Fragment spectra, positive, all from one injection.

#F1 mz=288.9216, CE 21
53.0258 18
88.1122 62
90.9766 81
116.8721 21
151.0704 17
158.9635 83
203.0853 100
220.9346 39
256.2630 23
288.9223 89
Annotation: Reads as inorganic or metal-containing ion. (p = 0.80). Observed at 27.8 min.

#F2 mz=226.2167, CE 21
86.0965 5 C5H12N+
90.9766 11
97.1012 4 C7H13+
100.1120 4 C6H14N+
138.8419 3
154.1587 17 C10H20N+
158.9642 3
208.1694 3
226.2166 100 C14H28NO+ precursor
Annotation: Tentative composition C14H28NO+. (p = 0.51). Observed at 27.8 min.

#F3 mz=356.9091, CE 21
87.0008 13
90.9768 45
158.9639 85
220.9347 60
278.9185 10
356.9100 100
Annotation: Reads as inorganic or metal-containing ion. (p = 0.65). Observed at 27.8 min.

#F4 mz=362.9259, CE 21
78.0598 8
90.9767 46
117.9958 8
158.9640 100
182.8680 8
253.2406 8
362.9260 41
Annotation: Reads as inorganic or metal-containing ion. (p = 0.65). Observed at 27.8 min.

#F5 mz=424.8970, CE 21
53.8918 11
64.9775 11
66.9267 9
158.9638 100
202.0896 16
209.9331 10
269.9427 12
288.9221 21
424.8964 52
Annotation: Reads as inorganic or metal-containing ion. (p = 0.80) The spectrum may be mixed. Observed at 27.8 min.

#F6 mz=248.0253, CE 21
110.0031 4
131.8377 5
131.9670 7 C4H3ClNS+
145.9195 4
154.0230 5
174.9727 16 C5H4ClN2OS+
248.0254 100 C8H11ClN3O2S+ precursor
Annotation: [M+H]+ of C8H10ClN3O2S; best candidate, uncertain: Thiamethoxam urea, CN1COCN(Cc2cnc(Cl)s2)C1=O. (p = 0.57). Observed at 27.8 min.
Structure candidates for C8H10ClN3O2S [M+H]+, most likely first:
- Thiamethoxam urea, CN1COCN(Cc2cnc(Cl)s2)C1=O (57%)
- not listed (43%)

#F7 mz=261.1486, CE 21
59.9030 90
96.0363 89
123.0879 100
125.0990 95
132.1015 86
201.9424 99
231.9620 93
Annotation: Tentative composition C16H21O3+. A better scan would help confirm this. Observed at 27.8 min.

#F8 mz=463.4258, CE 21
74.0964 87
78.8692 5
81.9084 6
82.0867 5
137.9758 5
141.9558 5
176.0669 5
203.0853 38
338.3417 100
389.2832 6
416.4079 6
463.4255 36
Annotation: No annotation. Observed at 27.9 min.

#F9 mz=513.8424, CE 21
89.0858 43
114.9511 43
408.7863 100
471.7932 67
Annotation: Reads as inorganic or metal-containing ion. (p = 0.65). Observed at 27.9 min.

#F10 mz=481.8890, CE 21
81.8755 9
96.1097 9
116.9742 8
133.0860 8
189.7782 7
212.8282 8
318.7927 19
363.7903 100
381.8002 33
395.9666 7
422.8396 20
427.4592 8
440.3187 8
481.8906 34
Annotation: Reads as inorganic or metal-containing ion. (p = 0.80). Observed at 27.9 min.

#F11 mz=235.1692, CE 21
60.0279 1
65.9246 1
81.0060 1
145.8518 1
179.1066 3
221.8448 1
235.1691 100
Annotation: Tentative composition C15H23O2+. Observed at 27.9 min.

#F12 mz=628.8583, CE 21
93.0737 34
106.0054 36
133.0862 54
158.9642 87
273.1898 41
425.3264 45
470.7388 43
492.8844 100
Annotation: Reads as inorganic or metal-containing ion. A better scan would help confirm this. (p = 0.78). Observed at 27.9 min.

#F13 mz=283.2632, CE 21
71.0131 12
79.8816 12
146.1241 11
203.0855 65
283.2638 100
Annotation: Tentative composition C18H35O2+. Observed at 27.9 min.

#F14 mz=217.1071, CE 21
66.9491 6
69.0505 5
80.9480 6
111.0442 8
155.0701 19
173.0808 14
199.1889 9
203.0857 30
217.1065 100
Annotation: Tentative composition C10H17O5+. The call may need more than this one scan. Observed at 28.0 min.

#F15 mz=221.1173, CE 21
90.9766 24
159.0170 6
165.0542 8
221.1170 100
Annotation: Tentative composition C13H17O3+. Possibly formed in the source. The spectrum may be mixed. Observed at 28.0 min.

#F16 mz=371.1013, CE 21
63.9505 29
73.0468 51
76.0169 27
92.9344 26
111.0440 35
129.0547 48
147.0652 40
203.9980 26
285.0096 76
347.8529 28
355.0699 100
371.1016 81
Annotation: Reads as siloxane background ion. (p = 0.95) The spectrum may be mixed. Observed at 28.0 min.

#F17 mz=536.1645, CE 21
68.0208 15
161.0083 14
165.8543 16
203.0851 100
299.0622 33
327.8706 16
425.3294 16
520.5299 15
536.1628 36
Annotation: Reads as siloxane background ion. A better scan would help confirm this. (p = 0.93). Observed at 28.0 min.

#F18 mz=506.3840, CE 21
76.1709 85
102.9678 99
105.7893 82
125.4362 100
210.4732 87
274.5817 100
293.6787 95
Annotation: Tentative composition C30H52NO5+. A better scan would help confirm this. Much of the strong signal is not assigned to this ion. Observed at 28.0 min.

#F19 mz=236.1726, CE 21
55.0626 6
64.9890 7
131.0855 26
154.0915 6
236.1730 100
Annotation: Tentative composition C15H23O2+. The selected precursor is its M+1 isotope peak. (p = 0.78). Observed at 28.0 min.

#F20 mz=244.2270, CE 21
51.0206 24
103.0101 26
107.9671 23
154.1586 39 C10H20N+
184.1676 28
212.2008 96 C13H26NO+
226.2164 49 C14H28NO+
244.2276 100 C14H30NO2+ precursor
Annotation: Ion C14H30NO2+, likely [M+H]+ of C14H29NO2; structure open. (p = 0.85). Observed at 28.0 min.

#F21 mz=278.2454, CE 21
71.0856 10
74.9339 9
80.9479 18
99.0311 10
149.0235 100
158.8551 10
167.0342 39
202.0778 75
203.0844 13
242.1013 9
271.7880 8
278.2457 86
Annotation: Ion formula C16H33NNaO+; adduct and structure open. Another ion of the same compound would help confirm this. Observed at 28.0 min.

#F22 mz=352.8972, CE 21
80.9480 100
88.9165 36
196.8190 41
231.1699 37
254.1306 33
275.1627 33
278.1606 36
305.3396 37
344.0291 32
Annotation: Probably not a sample metabolite as such: salt cluster ion, C4O4ClF6Na4+. A better scan would help confirm this. (p = 0.94). Observed at 28.0 min.

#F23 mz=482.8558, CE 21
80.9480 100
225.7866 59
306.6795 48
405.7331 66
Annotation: Reads as inorganic or metal-containing ion. (p = 0.65). Observed at 28.0 min.

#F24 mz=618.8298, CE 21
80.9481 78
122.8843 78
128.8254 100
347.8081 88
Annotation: Reads as inorganic or metal-containing ion. (p = 0.65). Observed at 28.1 min.

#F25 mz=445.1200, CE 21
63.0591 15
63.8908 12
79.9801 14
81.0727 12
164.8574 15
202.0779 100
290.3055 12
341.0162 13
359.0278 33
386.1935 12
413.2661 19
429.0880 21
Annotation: Reads as siloxane background ion. A better scan would help confirm this. (p = 0.93). Observed at 28.1 min.

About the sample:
Sample origin: Homo sapiens; human cytomegalovirus
Mass spectrometer: Thermo Orbitrap Exploris 240
Preparation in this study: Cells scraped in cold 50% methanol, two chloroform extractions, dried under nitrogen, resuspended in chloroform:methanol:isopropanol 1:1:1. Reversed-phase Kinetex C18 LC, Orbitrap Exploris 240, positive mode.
Material: cultured primary fibroblast cells
Dose: 100 ug/mL
Method: positive mode, reversed phase C18
Time: 72 hours post infection
Treatment: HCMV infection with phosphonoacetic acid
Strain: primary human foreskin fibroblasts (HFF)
Title: Measuring PC lipids in HCMV infected fibroblasts treated with phosphonoacetic acid (PAA).
